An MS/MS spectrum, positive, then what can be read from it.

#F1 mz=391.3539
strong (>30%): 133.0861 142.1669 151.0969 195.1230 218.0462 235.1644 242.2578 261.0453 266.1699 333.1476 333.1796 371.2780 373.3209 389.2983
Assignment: Ion formula probably C24H48NaO2+. Another ion of the same compound would help confirm this. Some main peaks are unassigned, so the spectrum may be mixed. Observed at 438 s.

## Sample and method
Source: Homo sapiens
Mass spectrometer: maXis
Extract: ethanol-water (1:1)
Material: skin swab
Method: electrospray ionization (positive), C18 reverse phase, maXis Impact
Clinical group: healthy
Project: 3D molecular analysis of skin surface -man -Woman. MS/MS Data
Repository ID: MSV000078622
